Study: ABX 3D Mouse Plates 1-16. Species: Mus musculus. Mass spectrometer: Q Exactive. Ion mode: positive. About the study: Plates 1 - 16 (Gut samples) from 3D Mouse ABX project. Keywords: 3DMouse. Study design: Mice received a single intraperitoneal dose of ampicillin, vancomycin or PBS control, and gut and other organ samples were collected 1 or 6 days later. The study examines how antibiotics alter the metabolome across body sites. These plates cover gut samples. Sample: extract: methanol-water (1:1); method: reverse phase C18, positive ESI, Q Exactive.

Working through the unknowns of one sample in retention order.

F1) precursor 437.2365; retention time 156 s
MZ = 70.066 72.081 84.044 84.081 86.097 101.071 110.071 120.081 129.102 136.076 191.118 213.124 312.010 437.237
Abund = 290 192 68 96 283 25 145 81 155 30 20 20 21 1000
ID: Small ions: 120.081 C8H10N+, 110.071 C5H8N3+, 101.071 C4H9N2O+, 86.097 C5H12N+, 84.081 C5H10N+, 84.044 C4H6NO+, 72.081 C4H10N+, 70.066 C4H8N+.

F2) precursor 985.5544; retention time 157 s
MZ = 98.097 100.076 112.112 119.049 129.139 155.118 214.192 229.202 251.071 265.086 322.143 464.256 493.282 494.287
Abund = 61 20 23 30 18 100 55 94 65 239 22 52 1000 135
ann = [C6H12N+] - - - - [C8H15N2O+] [C11H24N3O+] [C11H25N4O+] [C16H11O3+] - - - - -
ID: Ion formula probably C56H73N8O8+.

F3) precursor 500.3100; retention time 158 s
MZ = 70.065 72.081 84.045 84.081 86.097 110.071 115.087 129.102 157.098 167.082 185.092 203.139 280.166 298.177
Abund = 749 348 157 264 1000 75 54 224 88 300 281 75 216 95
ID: Small ions: 157.098 C7H13N2O2+, 115.087 C5H11N2O+, 110.071 C5H8N3+, 86.097 C5H12N+, 84.081 C5H10N+, 84.045 C4H6NO+, 72.081 C4H10N+, 70.065 C4H8N+. Ranked ion formulas (unconfirmed): C26H43N3NaO5+ 0.08.

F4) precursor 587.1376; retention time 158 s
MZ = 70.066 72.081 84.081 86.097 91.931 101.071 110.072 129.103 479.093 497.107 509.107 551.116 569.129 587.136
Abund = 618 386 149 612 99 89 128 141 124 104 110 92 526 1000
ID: Losses from the precursor: H2O to 569.129, 2 H2O to 551.116. Small ions: 129.103 C6H13N2O+, 101.071 C4H9N2O+, 86.097 C5H12N+, 84.081 C5H10N+, 72.081 C4H10N+, 70.066 C4H8N+.

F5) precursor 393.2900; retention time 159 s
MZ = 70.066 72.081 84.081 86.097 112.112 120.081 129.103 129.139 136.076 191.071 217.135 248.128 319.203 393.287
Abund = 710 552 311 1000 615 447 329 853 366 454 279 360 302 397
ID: Small ions: 136.076 C8H10NO+, 129.139 C7H17N2+, 129.103 C6H13N2O+, 120.081 C8H10N+, 112.112 C7H14N+, 86.097 C5H12N+, 84.081 C5H10N+, 72.081 C4H10N+, 70.066 C4H8N+. Ranked ion formulas (unconfirmed): C26H37N2O+ 0.43.

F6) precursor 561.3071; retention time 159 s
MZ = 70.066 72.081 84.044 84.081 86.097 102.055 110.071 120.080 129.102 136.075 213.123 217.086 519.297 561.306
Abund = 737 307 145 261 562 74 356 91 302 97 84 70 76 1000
ann = [C4H8N+] [C4H10N+] [C4H6NO+] [C5H10N+] [C5H12N+] [C4H8NO2+] [C5H8N3+] [C8H10N+] [C6H13N2O+] [C8H10NO+] [C10H17N2O3+] [C13H13O3+] - [precursor]
ID: Ion formula probably C30H42N4NaO5+. This ion alone may not settle the call.

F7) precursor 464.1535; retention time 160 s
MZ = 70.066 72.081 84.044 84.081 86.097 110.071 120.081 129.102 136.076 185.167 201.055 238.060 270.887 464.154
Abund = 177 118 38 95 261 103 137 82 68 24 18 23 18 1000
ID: Small ions: 129.102 C6H13N2O+, 120.081 C8H10N+, 110.071 C5H8N3+, 86.097 C5H12N+, 84.081 C5H10N+, 84.044 C4H6NO+, 72.081 C4H10N+, 70.066 C4H8N+. Ranked ion formulas (unconfirmed): C21H23N5NaO6+ 0.29.

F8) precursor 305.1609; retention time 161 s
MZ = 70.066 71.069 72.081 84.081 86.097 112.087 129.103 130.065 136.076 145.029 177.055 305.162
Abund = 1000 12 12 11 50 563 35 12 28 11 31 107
ann = [C4H8N+] - - - [C5H12N+] [C5H10N3+] - - - - - [precursor]
ID: Ion formula probably C15H21N4O3+.
Ranked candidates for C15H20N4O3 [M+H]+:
  0.13 COc1cc(C=CC(=O)NC2CCCN2C(=N)N)ccc1O (in silico)
  0.87 other

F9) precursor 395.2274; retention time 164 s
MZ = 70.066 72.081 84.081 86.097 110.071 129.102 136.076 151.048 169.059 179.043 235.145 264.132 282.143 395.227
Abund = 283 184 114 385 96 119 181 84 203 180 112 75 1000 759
ann = [C4H8N+] [C4H10N+] [C5H10N+] [C5H12N+] [C5H8N3+] [C6H13N2O+] [C8H10NO+] [C5H8N2NaO2+] [C5H10N2NaO3+] [C6H8N2NaO3+] - [C11H19N3NaO3+] [C11H21N3NaO4+] [precursor]
ID: Ion formula probably C17H32N4NaO5+.

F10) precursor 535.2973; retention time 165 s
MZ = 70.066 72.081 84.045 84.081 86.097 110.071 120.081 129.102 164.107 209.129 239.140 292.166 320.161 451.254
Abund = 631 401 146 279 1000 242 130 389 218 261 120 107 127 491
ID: Small ions: 164.107 C10H14NO+, 129.102 C6H13N2O+, 120.081 C8H10N+, 110.071 C5H8N3+, 86.097 C5H12N+, 84.081 C5H10N+, 84.045 C4H6NO+, 72.081 C4H10N+, 70.066 C4H8N+. Ranked ion formulas (unconfirmed): C23H43N4O10+ 0.19.

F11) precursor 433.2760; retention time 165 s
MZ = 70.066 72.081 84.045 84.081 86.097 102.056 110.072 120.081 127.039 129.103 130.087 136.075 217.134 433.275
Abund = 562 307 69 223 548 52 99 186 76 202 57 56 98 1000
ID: Small ions: 130.087 C6H12NO2+, 129.103 C6H13N2O+, 127.039 C6H7O3+, 120.081 C8H10N+, 102.056 C4H8NO2+, 86.097 C5H12N+, 84.081 C5H10N+, 84.045 C4H6NO+, 72.081 C4H10N+, 70.066 C4H8N+.

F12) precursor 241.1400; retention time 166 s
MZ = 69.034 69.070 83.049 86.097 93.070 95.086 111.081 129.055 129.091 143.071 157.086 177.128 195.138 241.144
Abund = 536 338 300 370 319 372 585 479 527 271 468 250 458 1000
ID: Ranked ion formulas (unconfirmed): C8H21N2O6+ 0.64. Top candidate: [M+H]+ of C8H20N2O6. Assuming C8H21N2O6+: fragments: 143.071 C7H11O3+, 129.091 C7H13O2+, 129.055 C6H9O3+, 111.081 C7H11O+, 95.086 C7H11+, 93.070 C7H9+, 86.097 C5H12N+, 83.049 C5H7O+, 69.070 C5H9+, 69.034 C4H5O+.

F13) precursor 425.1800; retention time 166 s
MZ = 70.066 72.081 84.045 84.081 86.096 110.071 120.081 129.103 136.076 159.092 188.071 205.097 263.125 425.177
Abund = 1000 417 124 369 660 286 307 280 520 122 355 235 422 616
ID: Small ions: 159.092 C10H11N2+, 136.076 C8H10NO+, 129.103 C6H13N2O+, 120.081 C8H10N+, 110.071 C5H8N3+, 86.096 C5H12N+, 84.081 C5H10N+, 84.045 C4H6NO+, 72.081 C4H10N+, 70.066 C4H8N+. Ranked ion formulas (unconfirmed): C20H24F3N4O3+ 0.11.

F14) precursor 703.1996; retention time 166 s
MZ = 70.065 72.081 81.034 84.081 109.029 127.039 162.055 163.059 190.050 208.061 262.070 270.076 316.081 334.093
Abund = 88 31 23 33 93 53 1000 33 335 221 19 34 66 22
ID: Ranked ion formulas (unconfirmed): C24H39N4O18S+ 0.84; C32H35N2O16+ 0.15. Top candidate: [M+H]+ of C24H38N4O18S. Assuming C24H39N4O18S+: fragment formulas: 208.061 C10H10NO4+, 190.050 C10H8NO3+, 162.055 C9H8NO2+, 127.039 C6H7O3+, 109.029 C6H5O2+, 70.065 C4H8N+.

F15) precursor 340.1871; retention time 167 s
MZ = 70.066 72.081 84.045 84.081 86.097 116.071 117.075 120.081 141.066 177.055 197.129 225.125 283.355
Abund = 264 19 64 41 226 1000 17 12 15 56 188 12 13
ann = [C4H8N+] - [C4H6NO+] [C5H10N+] [C5H12N+] [C5H10NO2+] - - - [C10H9O3+] [C10H17N2O2+] - -
ID: Tentatively CCC(C)C(NC(=O)C1CCC(=O)N1)C(=O)N1CCCC1C(=O)O or a related isomer (C16H25N3O5, [M+H]+).
Ranked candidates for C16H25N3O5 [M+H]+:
  0.60 CCC(C)C(NC(=O)C1CCC(=O)N1)C(=O)N1CCCC1C(=O)O
  0.11 CC(C)CC(NC(=O)C1CCC(=O)N1)C(=O)N1CCCC1C(=O)O
  0.29 other

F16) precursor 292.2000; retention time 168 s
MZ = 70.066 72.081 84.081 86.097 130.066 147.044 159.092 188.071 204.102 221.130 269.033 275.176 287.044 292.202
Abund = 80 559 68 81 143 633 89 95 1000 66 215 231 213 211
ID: Small ions: 159.092 C10H11N2+, 86.097 C5H12N+, 84.081 C5H10N+, 72.081 C4H10N+, 70.066 C4H8N+.

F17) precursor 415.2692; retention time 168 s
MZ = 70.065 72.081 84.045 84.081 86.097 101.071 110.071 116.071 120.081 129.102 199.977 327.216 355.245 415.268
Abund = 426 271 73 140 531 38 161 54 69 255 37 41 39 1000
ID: Small ions: 129.102 C6H13N2O+, 120.081 C8H10N+, 116.071 C5H10NO2+, 110.071 C5H8N3+, 101.071 C4H9N2O+, 86.097 C5H12N+, 84.081 C5H10N+, 84.045 C4H6NO+, 72.081 C4H10N+, 70.065 C4H8N+.

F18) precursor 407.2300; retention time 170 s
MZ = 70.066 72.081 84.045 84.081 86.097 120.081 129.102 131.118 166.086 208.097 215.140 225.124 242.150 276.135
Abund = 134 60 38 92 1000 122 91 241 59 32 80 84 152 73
ann = [C4H8N+] [C4H10N+] - [C5H10N+] [C5H12N+] [C8H10N+] [C6H13N2O+] [C6H15N2O+] [C9H12NO2+] - [C10H19N2O3+] [C11H17N2O3+] [C11H20N3O3+] [C14H18N3O3+]
ID: Tentatively Leu-Gln-Phe, CC(C)CC(N)C(=O)NC(CCC(N)=O)C(=O)NC(Cc1ccccc1)C(=O)O or a related isomer (C20H30N4O5, [M+H]+).
Ranked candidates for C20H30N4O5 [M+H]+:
  0.30 Ile-Gln-Phe, CCC(C)C(N)C(=O)NC(CCC(N)=O)C(=O)NC(Cc1ccccc1)C(=O)O
  0.11 Leu-Gln-Phe, CC(C)CC(N)C(=O)NC(CCC(N)=O)C(=O)NC(Cc1ccccc1)C(=O)O
  0.59 other

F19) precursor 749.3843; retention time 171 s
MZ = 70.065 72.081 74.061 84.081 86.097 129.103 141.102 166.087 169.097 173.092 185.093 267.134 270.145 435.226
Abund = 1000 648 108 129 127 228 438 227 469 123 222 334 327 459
ann = [C4H8N+] [C4H10N+] [C3H8NO+] [C5H10N+] [C5H12N+] [C6H13N2O+] [C7H13N2O+] [C9H12NO2+] [C8H13N2O2+] [C7H13N2O3+] [C8H13N2O3+] [C13H19N2O4+] [C12H20N3O4+] -
ID: C34H53N8O11+; most likely C34H52N8O11 as [M+H]+. No structure assigned.

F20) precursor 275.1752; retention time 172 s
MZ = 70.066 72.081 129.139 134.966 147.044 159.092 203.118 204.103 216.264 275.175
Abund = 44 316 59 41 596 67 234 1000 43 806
ann = [C4H8N+ pyrrolinium (proline/pyrrolidine immonium)] [C4H10N+ (*N1CCCC1)] [C7H17N2+ (*NCCCN1CCCC1)] - [C9H7O2+ coumaroyl acylium] [C10H11N2+] [C12H15N2O+ (C4H8O lost)] [C12H14NO2+ (*CCCNC(=O)C=Cc1ccc(O)cc1)] - [precursor]
ID: Likely O=C(C=Cc1ccc(O)cc1)NCCCN1CCCC1 (C16H22N2O2, [M+H]+).
Ranked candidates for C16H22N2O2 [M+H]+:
  0.73 O=C(C=Cc1ccc(O)cc1)NCCCN1CCCC1
  0.27 other

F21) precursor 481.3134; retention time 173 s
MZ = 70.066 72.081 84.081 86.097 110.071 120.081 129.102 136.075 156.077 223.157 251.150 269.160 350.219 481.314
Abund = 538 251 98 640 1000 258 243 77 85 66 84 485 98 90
ann = [C4H8N+] [C4H10N+] [C5H10N+] [C5H12N+] [C5H8N3+] [C8H10N+] [C6H13N2O+] [C8H10NO+] [C6H10N3O2+] - [C12H19N4O2+] [C12H21N4O3+] [C17H28N5O3+] [precursor]
ID: C23H41N6O5+; most likely C23H40N6O5 as [M+H]+. No structure assigned.

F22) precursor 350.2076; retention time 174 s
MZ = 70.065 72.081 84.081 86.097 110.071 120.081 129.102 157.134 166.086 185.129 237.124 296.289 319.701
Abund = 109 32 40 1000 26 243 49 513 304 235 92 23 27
ann = [C4H8N+] - - [C5H12N+] - [C8H10N+] [C6H13N2O+] [C8H17N2O+] [C9H12NO2+] [C9H17N2O2+] [C12H17N2O3+] - -
ID: [M+H]+ of C18H27N3O4; probably Ile-Ala-Phe, CCC(C)C(N)C(=O)NC(C)C(=O)NC(Cc1ccccc1)C(=O)O or a near isomer.
Ranked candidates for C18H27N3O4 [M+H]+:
  0.72 Ile-Ala-Phe, CCC(C)C(N)C(=O)NC(C)C(=O)NC(Cc1ccccc1)C(=O)O
  0.06 Leu-Ala-Phe, CC(C)CC(N)C(=O)NC(C)C(=O)NC(Cc1ccccc1)C(=O)O
  0.22 other

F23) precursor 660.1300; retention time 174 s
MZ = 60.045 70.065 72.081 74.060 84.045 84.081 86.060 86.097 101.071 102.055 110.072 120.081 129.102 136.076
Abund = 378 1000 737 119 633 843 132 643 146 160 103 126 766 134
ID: Small ions: 129.102 C6H13N2O+, 120.081 C8H10N+, 102.055 C4H8NO2+, 101.071 C4H9N2O+, 86.097 C5H12N+, 86.060 C4H8NO+, 84.081 C5H10N+, 84.045 C4H6NO+, 74.060 C3H8NO+, 72.081 C4H10N+, 70.065 C4H8N+, 60.045 C2H6NO+.

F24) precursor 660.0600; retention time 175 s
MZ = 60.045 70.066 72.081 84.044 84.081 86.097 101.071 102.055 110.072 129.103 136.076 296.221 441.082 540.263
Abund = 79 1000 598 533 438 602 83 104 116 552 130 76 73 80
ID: Small ions: 136.076 C8H10NO+, 129.103 C6H13N2O+, 102.055 C4H8NO2+, 101.071 C4H9N2O+, 86.097 C5H12N+, 84.081 C5H10N+, 84.044 C4H6NO+, 72.081 C4H10N+, 70.066 C4H8N+, 60.045 C2H6NO+.

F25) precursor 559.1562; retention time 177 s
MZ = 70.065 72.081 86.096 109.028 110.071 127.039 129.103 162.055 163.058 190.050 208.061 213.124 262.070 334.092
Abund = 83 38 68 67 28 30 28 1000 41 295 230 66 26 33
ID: Small ions: 109.028 C6H5O2+, 86.096 C5H12N+, 70.065 C4H8N+. Ranked ion formulas (unconfirmed): C26H27N2O12+ 0.24.

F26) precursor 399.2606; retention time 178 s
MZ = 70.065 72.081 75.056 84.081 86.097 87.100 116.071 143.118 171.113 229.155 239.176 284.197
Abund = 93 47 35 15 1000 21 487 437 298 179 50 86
ann = [C4H8N+] [C4H10N+] - - [C5H12N+] - [C5H10NO2+] [C7H15N2O+] [C8H15N2O2+] [C11H21N2O3+] [C13H23N2O2+] [C14H26N3O3+]
ID: Tentatively Ile-Gly-Leu-Pro, CCC(C)C(N)C(=O)NCC(=O)NC(CC(C)C)C(=O)N1CCCC1C(=O)O or a related isomer (C19H34N4O5, [M+H]+).

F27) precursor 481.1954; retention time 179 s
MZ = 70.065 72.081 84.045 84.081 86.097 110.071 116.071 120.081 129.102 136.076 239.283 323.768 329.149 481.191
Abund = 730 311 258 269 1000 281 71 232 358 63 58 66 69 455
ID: Small ions: 136.076 C8H10NO+, 120.081 C8H10N+, 116.071 C5H10NO2+, 110.071 C5H8N3+, 86.097 C5H12N+, 84.081 C5H10N+, 84.045 C4H6NO+, 72.081 C4H10N+, 70.065 C4H8N+.

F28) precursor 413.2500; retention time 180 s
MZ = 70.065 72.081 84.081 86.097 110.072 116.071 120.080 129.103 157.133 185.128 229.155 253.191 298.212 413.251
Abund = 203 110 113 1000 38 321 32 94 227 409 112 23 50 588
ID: Small ions: 129.103 C6H13N2O+, 116.071 C5H10NO2+, 86.097 C5H12N+, 84.081 C5H10N+, 72.081 C4H10N+, 70.065 C4H8N+. Ranked ion formulas (unconfirmed): C17H37N2O9+ 0.19.

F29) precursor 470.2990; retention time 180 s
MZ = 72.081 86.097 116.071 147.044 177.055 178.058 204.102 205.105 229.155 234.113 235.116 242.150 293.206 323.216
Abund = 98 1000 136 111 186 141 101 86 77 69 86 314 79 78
ann = [C4H10N+] [C5H12N+] [C5H10NO2+] [C9H7O2+] [C10H9O3+] - [C12H14NO2+] - [C11H21N2O3+] [C13H16NO3+] - [C11H20N3O3+] - -
ID: C22H40N5O6+; most likely C22H39N5O6 as [M+H]+. No structure assigned.
